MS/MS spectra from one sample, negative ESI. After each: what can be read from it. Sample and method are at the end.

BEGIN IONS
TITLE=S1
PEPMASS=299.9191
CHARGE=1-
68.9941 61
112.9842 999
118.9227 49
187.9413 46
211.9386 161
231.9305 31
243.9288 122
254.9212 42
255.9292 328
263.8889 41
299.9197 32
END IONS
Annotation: Reads as inorganic or metal-containing ion. Retention 1785 s. Collision energy 21.5.

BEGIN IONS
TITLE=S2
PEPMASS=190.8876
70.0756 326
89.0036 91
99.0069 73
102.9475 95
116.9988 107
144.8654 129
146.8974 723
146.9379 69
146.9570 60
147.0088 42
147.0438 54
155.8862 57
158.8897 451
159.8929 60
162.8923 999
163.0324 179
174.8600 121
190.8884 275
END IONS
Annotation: Reads as inorganic or metal-containing ion. The spectrum may be mixed. Retention 1784 s. Collision energy 21.5.

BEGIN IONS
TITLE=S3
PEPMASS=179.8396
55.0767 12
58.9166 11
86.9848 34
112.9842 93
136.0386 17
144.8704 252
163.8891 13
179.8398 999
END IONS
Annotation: Reads as inorganic or metal-containing ion. Retention 1790 s. Collision energy 21.5.

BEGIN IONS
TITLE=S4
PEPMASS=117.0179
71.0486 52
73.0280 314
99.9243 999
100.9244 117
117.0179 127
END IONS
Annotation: Reads as inorganic or metal-containing ion. The spectrum may be mixed. Retention 1787 s. Collision energy 21.5.

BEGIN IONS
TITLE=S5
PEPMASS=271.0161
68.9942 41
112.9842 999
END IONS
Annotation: Reads as inorganic or metal-containing ion. Retention 1785 s. Collision energy 21.5.

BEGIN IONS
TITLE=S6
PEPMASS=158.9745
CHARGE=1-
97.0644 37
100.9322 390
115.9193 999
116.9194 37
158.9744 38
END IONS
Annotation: Reads as inorganic or metal-containing ion. Retention 1787 s. Collision energy 21.5.

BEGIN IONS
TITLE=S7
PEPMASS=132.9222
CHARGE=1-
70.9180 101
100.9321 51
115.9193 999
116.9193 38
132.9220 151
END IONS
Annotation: Reads as inorganic or metal-containing ion. A better scan would help confirm this. Retention 1788 s. Collision energy 21.5.

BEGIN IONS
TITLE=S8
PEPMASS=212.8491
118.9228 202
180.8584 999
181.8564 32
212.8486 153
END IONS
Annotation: Reads as inorganic or metal-containing ion. Retention 1787 s. Collision energy 21.5.

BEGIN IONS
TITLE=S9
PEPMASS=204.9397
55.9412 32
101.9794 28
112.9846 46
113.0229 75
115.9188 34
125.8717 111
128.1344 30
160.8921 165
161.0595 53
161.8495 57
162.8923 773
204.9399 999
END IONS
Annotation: Reads as inorganic or metal-containing ion. A better scan would help confirm this. Retention 1786 s. Collision energy 21.5.

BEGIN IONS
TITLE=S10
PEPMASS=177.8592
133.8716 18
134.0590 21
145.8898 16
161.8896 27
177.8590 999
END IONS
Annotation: Reads as inorganic or metal-containing ion. Retention 1788 s. Collision energy 21.5.

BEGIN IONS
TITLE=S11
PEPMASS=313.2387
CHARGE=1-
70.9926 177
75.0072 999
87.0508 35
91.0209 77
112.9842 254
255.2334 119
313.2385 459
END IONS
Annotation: Likely formula C18H34O4 ([M-H]-, ion C18H33O4-). Some main peaks are unassigned, so the spectrum may be mixed. Retention 1787 s. Collision energy 21.5.

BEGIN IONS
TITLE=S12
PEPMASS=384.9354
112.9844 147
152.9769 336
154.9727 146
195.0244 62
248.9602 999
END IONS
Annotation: Reads as inorganic or metal-containing ion. Retention 1788 s. Collision energy 21.5.

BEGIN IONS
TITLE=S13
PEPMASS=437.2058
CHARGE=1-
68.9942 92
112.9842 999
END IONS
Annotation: Ion formula probably C23H30N2NaO5-. Another ion of the same compound would help confirm this. Retention 1788 s. Collision energy 21.5.

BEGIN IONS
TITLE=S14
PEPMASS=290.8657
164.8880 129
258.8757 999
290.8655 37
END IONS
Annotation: Reads as inorganic or metal-containing ion. A better scan would help confirm this. Retention 1785 s. Collision energy 21.5.

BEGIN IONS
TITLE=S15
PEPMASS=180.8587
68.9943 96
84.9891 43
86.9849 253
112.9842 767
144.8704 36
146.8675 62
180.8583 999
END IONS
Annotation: Reads as inorganic or metal-containing ion. The spectrum may be mixed. Retention 1787 s. Collision energy 21.5.

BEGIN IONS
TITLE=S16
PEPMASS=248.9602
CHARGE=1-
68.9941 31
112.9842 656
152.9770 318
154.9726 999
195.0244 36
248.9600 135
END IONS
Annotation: Reads as inorganic or metal-containing ion. Retention 1785 s. Collision energy 21.5.

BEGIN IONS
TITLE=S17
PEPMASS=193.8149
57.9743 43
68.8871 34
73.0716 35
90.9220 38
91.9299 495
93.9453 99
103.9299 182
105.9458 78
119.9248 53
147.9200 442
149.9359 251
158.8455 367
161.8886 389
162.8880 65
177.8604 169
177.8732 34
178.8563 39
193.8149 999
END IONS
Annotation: Reads as inorganic or metal-containing ion. The spectrum may be mixed. Retention 1786 s. Collision energy 21.5.

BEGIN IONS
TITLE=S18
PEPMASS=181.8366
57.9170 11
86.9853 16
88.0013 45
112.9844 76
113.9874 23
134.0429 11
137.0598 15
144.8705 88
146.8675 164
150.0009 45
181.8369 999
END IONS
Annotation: Reads as inorganic or metal-containing ion. Retention 1785 s. Collision energy 21.5.

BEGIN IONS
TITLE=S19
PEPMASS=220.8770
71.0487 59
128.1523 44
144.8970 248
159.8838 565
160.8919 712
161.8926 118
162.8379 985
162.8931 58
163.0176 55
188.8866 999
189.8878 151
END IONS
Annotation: Reads as inorganic or metal-containing ion. Retention 1789 s. Collision energy 21.5.

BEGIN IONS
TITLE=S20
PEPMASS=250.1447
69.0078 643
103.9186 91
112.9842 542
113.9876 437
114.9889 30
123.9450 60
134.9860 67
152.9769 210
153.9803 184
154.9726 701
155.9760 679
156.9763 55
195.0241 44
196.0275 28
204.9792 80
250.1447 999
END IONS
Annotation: Reads as inorganic or metal-containing ion. The spectrum may be mixed. Retention 1784 s. Collision energy 21.5.

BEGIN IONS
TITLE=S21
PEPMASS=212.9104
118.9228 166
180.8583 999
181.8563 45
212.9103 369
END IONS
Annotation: Reads as inorganic or metal-containing ion. The spectrum may be mixed. Retention 1788 s. Collision energy 21.5.

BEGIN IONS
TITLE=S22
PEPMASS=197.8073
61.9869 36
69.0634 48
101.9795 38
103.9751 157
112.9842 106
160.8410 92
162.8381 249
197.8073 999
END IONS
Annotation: Reads as inorganic or metal-containing ion. Retention 1790 s. Collision energy 21.5.

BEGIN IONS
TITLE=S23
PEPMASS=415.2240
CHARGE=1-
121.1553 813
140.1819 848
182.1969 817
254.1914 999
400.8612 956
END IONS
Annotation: Ion formula probably C23H31N2O5-. Some main peaks are unassigned, so the spectrum may be mixed. Retention 1788 s. Collision energy 21.5.

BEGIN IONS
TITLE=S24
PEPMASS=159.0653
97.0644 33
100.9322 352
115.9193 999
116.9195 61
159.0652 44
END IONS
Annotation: Reads as inorganic or metal-containing ion. The spectrum may be mixed. Retention 1789 s. Collision energy 21.5.

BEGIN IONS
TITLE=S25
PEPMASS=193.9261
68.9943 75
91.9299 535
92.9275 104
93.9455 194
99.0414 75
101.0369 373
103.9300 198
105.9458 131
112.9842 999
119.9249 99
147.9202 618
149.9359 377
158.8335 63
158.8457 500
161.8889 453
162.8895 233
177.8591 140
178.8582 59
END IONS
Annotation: Reads as inorganic or metal-containing ion. The spectrum may be mixed. Retention 1790 s. Collision energy 21.5.

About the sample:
Source: Solanum lycopersicum
MS platform: Thermo Q Exactive Plus Orbitrap
Sample metadata: method: C30 reversed phase, negative mode; extract: isopropanol/chloroform/methanol lipid extraction; treatment: hypoxia (48 h waterlogging); material: roots; strain: Moneymaker
Project: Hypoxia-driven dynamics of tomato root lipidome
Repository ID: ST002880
